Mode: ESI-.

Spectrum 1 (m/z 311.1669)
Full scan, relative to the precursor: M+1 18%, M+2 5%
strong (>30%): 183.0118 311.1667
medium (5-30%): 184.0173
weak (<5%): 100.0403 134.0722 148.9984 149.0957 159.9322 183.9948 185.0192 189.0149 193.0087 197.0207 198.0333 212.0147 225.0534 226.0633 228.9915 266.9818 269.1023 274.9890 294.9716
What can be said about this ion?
Ion formula C17H27O3S-; adduct and structure open. A better scan would help confirm this. tR 552 s. CE 22.

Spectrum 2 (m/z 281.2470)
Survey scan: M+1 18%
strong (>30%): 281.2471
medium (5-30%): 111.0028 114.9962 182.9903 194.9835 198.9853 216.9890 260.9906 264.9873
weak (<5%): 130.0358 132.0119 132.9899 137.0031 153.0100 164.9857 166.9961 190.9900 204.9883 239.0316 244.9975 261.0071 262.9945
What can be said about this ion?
Ion formula probably C18H33O2-. tR 560 s. CE 20.

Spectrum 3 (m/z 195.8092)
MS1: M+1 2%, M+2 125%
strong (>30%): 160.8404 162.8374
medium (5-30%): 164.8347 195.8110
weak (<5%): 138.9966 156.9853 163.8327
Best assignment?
Likely inorganic or metal-containing ion. tR 593 s. CE 13.2.

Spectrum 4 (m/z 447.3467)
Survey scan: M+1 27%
strong (>30%): 403.3566 [C27H47O2- (loss of CO2)] 404.3575 429.3335 [C28H45O3- (loss of H2O)] 430.3442 [C28H46O3-•] 431.3501
medium (5-30%): 109.0629 167.0949 244.1824 254.0064 260.9929 279.2240 307.2239 [C19H31O3-] 316.9624 359.9756 385.3440 [C27H45O- (loss of CH2O3)] 387.3160 387.3588 388.3583 405.3753 407.3482 429.2797 447.3461 [C28H47O4- precursor]
Best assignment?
Ion formula probably C28H47O4-. A better scan would help confirm this. tR 593 s. CE 33.

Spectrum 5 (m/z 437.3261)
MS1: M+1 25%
strong (>30%): 141.0892 152.9940 159.1012 [C8H15O3-] 169.1577 [C11H21O-] 185.1161 [C10H17O3-] 187.1329 [C10H19O3-] 215.1632 [C12H23O3-] 297.2416 [C18H33O3-]
medium (5-30%): 113.0951 139.1109 [C9H15O-] 141.1290 167.1061 [C10H15O2-] 171.1019 [C9H15O3-] 216.1679 251.1991 [C16H27O2-] 279.2303 [C18H31O2-] 295.2274 303.2343 377.3432 393.3344 [C25H45O3- (loss of CO2)] 395.3549 421.3321
Annotation?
Ion formula probably C26H45O5-. A better scan would help confirm this. tR 578 s. CE 33.

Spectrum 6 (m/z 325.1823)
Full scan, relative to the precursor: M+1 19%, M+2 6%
strong (>30%): 183.0109 [C8H7O3S-] 325.1830 [C18H29O3S- precursor]
medium (5-30%): 184.0184 [C8H8O3S-•] 185.0078
weak (<5%): 108.0213 119.0497 [C8H7O-] 134.0608 149.0927 156.9829 169.9981 183.9907 184.9909 197.0069 197.0281 198.0348 222.9896 238.0279 238.9851 244.9442 255.1990 264.9402 281.2786
Which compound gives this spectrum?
Ion C18H29O3S-, likely [M-H]- of C18H30O3S; structure open. Likely class: Benzene and substituted derivatives. A better scan would help confirm this. tR 577 s. CE 24.
Possible structures for C18H30O3S [M-H]- (probability): Dodecylbenzenesulfonic acid, CCCCCCCCCCCCc1ccc(S(=O)(=O)O)cc1 0.21; 4-dodecan-3-ylbenzenesulfonic acid, CCCCCCCCCC(CC)c1ccc(S(=O)(=O)O)cc1 0.06; 2-dodecylbenzenesulfonic acid, CCCCCCCCCCCCc1ccccc1S(=O)(=O)O 0.03; none of these 0.70

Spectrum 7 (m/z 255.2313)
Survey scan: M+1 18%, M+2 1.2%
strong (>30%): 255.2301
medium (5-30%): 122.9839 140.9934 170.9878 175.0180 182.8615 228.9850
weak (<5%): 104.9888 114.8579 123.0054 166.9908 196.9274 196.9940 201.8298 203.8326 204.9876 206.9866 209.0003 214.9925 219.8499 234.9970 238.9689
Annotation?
Ion formula probably C16H31O2-. tR 563 s. CE 18.

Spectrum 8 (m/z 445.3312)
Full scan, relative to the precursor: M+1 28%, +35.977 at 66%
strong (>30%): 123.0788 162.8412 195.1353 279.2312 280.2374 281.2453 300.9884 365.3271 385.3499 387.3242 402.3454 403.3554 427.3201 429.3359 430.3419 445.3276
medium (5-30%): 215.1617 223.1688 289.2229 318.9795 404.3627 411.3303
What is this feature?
Ion formula probably C28H45O4-. A better scan would help confirm this. Some main peaks are unassigned, so the spectrum may be mixed. tR 585 s. CE 33.

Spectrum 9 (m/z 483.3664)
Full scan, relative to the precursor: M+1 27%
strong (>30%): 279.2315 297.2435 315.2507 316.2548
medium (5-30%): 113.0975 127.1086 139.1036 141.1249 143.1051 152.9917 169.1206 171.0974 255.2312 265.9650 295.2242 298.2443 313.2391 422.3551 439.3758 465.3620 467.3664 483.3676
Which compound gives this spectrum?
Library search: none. Formula: undetermined. Neutral losses: CO2 to 439.3758. tR 575 s. CE 36.

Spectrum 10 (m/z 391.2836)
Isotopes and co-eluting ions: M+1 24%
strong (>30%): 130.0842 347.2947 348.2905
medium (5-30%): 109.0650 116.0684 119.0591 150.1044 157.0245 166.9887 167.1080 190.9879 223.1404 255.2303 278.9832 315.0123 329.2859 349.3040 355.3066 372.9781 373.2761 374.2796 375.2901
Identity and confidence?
Ion formula probably C24H39O4-. Some main peaks are unassigned, so the spectrum may be mixed. tR 552 s. CE 29.

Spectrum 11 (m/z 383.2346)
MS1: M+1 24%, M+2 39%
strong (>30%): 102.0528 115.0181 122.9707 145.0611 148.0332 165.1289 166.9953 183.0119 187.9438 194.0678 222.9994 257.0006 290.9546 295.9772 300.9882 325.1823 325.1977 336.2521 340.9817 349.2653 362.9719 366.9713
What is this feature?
Ion formula probably C22H36ClO3-. This ion alone may not settle the call. Some main peaks are unassigned, so the spectrum may be mixed. tR 542 s. CE 28.

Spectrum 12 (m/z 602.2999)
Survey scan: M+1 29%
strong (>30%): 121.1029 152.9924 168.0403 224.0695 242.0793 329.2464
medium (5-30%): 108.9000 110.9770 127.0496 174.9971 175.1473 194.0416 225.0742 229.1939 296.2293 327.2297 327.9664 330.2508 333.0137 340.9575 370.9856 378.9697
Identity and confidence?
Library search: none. Candidate ion formulas, none certain: C33H43F3N3O2S-, score 0.30. Small ions: 127.0496 C5H7N2O2-. tR 544 s. CE 46.

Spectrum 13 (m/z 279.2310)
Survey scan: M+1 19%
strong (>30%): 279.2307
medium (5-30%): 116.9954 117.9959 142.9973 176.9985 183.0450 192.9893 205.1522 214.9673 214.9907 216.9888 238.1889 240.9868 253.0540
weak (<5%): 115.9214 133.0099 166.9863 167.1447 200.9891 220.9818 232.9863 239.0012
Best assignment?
Ion formula probably C18H31O2-. tR 556 s. CE 20.

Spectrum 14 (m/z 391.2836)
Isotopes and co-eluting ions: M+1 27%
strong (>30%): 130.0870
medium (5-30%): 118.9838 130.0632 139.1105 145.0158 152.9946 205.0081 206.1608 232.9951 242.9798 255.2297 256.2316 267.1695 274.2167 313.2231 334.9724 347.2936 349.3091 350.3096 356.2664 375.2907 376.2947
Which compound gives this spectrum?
Ion formula probably C24H39O4-. Some main peaks are unassigned, so the spectrum may be mixed. tR 574 s. CE 29.

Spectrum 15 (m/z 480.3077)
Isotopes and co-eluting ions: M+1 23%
strong (>30%): 255.2316 [C16H31O2-]
medium (5-30%): 224.0650 256.2354
weak (<5%): 152.9939 168.0381
Best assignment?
Ion C23H47NO7P-, likely [M-H]- of C23H48NO7P; structure open. Likely class: Glycerophospholipids. tR 537 s. CE 36.
Possible structures for C23H48NO7P [M-H]- (probability): CCCCCCCCCCCCCCCC(=O)OCC(O)COP(=O)(O)OCCN(C)C 0.30; none of these 0.70

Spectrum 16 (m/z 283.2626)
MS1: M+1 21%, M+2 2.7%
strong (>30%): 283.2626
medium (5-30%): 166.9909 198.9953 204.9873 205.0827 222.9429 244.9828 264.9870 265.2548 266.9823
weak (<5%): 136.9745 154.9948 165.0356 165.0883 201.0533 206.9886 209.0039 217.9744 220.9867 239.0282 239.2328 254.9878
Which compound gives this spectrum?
Ion formula probably C18H35O2-. Possibly formed in the source. tR 574 s. CE 20.2.

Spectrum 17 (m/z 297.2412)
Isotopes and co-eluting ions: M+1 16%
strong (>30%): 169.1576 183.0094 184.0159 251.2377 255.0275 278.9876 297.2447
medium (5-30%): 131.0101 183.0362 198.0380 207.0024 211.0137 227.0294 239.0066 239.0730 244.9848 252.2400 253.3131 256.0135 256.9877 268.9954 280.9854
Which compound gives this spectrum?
Ion formula C18H33O3-; adduct and structure open. Some main peaks are unassigned, so the spectrum may be mixed. tR 546 s. CE 21.

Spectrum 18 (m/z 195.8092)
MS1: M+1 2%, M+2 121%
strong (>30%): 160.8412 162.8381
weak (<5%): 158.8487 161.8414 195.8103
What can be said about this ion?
Likely inorganic or metal-containing ion. tR 556 s. CE 13.2.

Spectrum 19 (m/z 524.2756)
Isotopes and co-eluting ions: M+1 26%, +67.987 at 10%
strong (>30%): 152.9942 [C3H6O5P-] 168.0406 [C8H8O4-•] 196.0358 [C5H11NO5P-] 224.0643 253.2162 [C16H29O2-] 303.2303 [C20H31O2-]
medium (5-30%): 136.9543 140.0095 [C6H4O4-•] 142.9945 177.0902 [C11H13O2-] 205.1904 214.0478 [C5H13NO6P-] 227.0071 239.2374 [C16H31O-] 255.2308 [C16H31O2-] 256.9839 [C9H6O7P-] 268.0718 [C12H15NO4P-] 278.9944 283.2434 329.2157 376.9792 434.0045
Best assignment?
Ion formula probably C27H43NO7P-. tR 535 s. CE 39.
Possible structures for C27H44NO7P [M-H]- (probability): GP-NAE 22:6, CCC=CCC=CCC=CCC=CCC=CCC=CCCC(=O)NCCOP(=O)(O)OCC(O)CO 0.18; none of these 0.82

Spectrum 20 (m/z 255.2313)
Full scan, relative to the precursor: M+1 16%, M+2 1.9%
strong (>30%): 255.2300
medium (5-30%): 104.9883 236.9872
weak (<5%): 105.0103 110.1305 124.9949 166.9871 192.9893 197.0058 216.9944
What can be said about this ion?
Ion formula probably C16H31O2-. tR 529 s. CE 18.

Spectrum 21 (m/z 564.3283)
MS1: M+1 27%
strong (>30%): 279.2305 [C18H31O2-] 281.2469 [C18H33O2-]
medium (5-30%): 152.9930 168.0417 [C4H11NO4P-] 224.0653 242.0753 280.2362 282.2509
weak (<5%): 126.0946 134.9848 204.9929 224.0317 281.1910 330.9813 385.9973 464.9820
Identity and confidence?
A weak lead: LPC 18:2, C26H50NO7P, [M+HCOO]-. A better scan would help confirm this. tR 537 s. CE 43.

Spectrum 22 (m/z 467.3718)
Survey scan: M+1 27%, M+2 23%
strong (>30%): 423.3800 [C27H51O3- (loss of CO2)] 449.3620 [C28H49O4- (loss of H2O)] 450.3663 467.3749 [C28H51O5- precursor]
medium (5-30%): 141.1268 [C9H17O-] 162.8374 215.1618 263.2350 [C18H31O-] 269.2100 [C16H29O3-] 279.2286 281.2442 297.2452 307.2233 331.2282 349.2751 361.0073 389.3724 424.3894 425.3617 [C26H49O4- (loss of C2H2O)] 431.3499 [C28H47O3- (loss of 2 H2O)] 433.3665 451.3752
Annotation?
Ion formula probably C28H51O5-. tR 583 s. CE 35.

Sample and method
Species: Homo sapiens
Instrument: Agilent 6550 QTOF
Sample: material: follicular fluid; method: RPLC negative mode; fertility status: Control; sample source: Follicular fluid
Data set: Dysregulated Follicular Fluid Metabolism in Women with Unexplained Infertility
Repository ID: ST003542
